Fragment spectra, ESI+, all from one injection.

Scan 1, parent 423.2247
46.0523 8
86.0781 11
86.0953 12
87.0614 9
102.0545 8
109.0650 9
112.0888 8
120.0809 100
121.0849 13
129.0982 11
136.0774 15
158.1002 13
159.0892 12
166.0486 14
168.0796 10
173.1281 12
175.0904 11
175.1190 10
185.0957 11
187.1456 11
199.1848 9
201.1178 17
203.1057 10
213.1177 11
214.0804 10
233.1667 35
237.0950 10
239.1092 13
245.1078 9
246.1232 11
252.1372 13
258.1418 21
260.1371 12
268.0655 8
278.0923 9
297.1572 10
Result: Ion C20H31N4O6+, likely [M+H]+ of C20H30N4O6; structure open. Class: Polypeptides. A better scan would help confirm this. Observed at 105 s.
Peak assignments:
  297.1572: C13H21N4O4+
  246.1232: C13H16N3O2+
  245.1078: C17H13N2+
  233.1667: C14H21N2O+
  187.1456: C9H19N2O2+
  185.0957: C13H13O+
  175.1190: C6H15N4O2+
  173.1281: C8H17N2O2+
  136.0774: C8H10NO+
  120.0809: C8H10N+
  109.0650: C7H9O+
  102.0545: C4H8NO2+
  86.0953: C5H12N+
Ranked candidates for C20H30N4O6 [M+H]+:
  0.15 CCC(C)C(NC(=O)C(N)Cc1ccccc1)C(=O)NC(CO)C(=O)NCC(=O)O (in silico)
  0.85 not listed

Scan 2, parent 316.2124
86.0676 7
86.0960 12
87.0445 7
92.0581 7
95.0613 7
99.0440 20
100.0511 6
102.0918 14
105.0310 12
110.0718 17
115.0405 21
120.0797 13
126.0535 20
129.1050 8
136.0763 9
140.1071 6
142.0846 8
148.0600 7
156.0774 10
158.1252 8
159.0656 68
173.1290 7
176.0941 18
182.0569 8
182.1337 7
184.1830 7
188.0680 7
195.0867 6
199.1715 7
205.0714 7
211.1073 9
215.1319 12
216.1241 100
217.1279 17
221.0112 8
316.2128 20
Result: Best ion formula, uncertain: C16H30NO5+. Observed at 101 s.
Peak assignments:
  316.2128: C16H30NO5+ (precursor)
  216.1241: C10H18NO4+
  199.1715: C12H23O2+
  159.0656: C7H11O4+
  148.0600: C5H10NO4+
  140.1071: C8H14NO+
  136.0763: C8H10NO+
  115.0405: C5H7O3+
  102.0918: C5H12NO+
  99.0440: C5H7O2+
  87.0445: C4H7O2+
  86.0960: C5H12N+
Ranked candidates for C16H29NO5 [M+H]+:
  0.40 COC(=O)CCC(=O)OCCN1C(C)(C)CC(O)CC1(C)C
  0.60 not listed

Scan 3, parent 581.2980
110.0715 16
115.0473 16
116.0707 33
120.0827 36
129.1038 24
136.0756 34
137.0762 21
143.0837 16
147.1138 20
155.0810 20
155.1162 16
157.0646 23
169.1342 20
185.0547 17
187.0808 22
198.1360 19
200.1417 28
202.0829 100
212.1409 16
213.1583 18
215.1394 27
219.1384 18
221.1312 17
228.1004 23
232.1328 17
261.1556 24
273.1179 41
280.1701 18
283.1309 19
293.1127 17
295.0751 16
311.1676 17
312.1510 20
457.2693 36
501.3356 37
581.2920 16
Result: Neutral losses: HPO3 to 501.3356. By mass alone: 129.1038 C6H13N2O+, 116.0707 C5H10NO2+. Observed at 111 s.

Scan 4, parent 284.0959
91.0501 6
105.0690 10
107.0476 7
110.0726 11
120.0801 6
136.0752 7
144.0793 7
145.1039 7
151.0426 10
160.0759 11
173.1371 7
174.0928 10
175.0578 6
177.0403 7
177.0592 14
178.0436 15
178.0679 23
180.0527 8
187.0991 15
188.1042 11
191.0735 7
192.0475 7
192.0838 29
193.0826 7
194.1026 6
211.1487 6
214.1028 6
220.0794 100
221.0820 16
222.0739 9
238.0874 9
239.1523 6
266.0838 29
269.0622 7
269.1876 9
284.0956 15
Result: Ion C13H18NO4S+, likely [M+H]+ of C13H17NO4S; structure open. Observed at 107 s.
Peak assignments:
  284.0956: C13H18NO4S+ (precursor)
  266.0838: C13H16NO3S+
  220.0794: C12H14NOS+
  192.0838: C11H14NS+
  192.0475: C10H10NOS+
  191.0735: C8H15O3S+
  178.0679: C10H12NS+
  177.0592: C7H13O3S+
  175.0578: C11H11S+
  174.0928: C11H12NO+
  160.0759: C10H10NO+
  151.0426: C5H11O3S+
  136.0752: C8H10NO+
  120.0801: C8H10N+
  105.0690: C8H9+

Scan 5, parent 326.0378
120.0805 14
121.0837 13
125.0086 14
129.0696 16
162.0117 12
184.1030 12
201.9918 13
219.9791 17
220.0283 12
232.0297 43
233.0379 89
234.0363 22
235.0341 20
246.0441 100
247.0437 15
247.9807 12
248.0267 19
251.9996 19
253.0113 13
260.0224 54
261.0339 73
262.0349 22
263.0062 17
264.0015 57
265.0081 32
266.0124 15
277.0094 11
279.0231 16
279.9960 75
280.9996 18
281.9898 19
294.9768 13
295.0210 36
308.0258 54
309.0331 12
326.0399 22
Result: [M+H]+ of C11H11N5O3S2, probably Urothion, CSc1c(C(O)CO)sc2nc3nc(N)[nH]c(=O)c3nc12. Observed at 97 s.
Peak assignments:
  326.0399: C11H12N5O3S2+ (precursor)
  308.0258: C11H10N5O2S2+
  279.9960: C9H6N5O2S2+
  264.0015: C9H6N5OS2+
  263.0062: C10H7N4OS2+
  260.0224: C10H6N5O2S+
  253.0113: C10H9N2O2S2+
  251.9996: C8H6N5OS2+
  246.0441: C10H8N5OS+
  232.0297: C9H6N5OS+
  220.0283: C8H6N5OS+
  162.0117: C7H4N3S+
  120.0805: C8H10N+
Ranked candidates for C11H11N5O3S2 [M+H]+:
  0.76 Urothion, CSc1c(C(O)CO)sc2nc3nc(N)[nH]c(=O)c3nc12
  0.24 not listed

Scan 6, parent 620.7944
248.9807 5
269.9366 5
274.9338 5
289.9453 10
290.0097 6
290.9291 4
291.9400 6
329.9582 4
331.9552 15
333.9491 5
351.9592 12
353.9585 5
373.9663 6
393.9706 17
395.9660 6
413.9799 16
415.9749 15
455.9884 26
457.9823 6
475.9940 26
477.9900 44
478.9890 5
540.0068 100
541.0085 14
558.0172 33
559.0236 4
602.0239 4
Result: Likely inorganic or metal-containing ion. Observed at 68 s.

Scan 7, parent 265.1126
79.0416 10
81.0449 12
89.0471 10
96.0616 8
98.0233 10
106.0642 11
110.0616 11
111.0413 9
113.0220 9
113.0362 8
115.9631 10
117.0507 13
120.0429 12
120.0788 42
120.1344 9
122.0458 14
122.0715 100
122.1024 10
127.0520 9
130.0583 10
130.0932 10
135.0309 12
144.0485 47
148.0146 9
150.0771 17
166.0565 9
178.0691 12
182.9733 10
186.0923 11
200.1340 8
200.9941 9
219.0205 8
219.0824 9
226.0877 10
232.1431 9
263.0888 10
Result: Best ion formula, uncertain: C12H17N4OS+. Class: Diazines. Observed at 40 s.
Peak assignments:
  178.0691: C10H12NS+
  144.0485: C6H10NOS+
  135.0309: C5H3N4O+
  122.0715: C6H8N3+
  110.0616: C6H8NO+
  106.0642: C7H8N+
  81.0449: C4H5N2+

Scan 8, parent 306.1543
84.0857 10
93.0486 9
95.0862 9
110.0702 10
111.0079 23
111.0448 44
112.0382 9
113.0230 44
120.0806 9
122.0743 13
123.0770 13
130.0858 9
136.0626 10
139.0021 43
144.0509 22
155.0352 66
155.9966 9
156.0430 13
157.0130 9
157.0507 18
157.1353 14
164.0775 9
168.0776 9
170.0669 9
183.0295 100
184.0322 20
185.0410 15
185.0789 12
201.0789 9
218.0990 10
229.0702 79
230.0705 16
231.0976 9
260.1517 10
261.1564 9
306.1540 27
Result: Best ion formula, uncertain: C13H24NO7+. Observed at 39 s.
Peak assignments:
  306.1540: C13H24NO7+ (precursor)
  260.1517: C12H22NO5+
  229.0702: C10H13O6+
  170.0669: C4H12NO6+
  157.0507: C7H9O4+
  157.0130: C6H5O5+
  155.0352: C7H7O4+
  113.0230: C5H5O3+
  111.0448: C6H7O2+
  111.0079: C5H3O3+
  95.0862: C7H11+

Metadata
Organism: Mus musculus
Acquired on: impact
This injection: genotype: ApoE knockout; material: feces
Data set: ApoE-Knockout Mice Hypoxia Antibiotics
Repository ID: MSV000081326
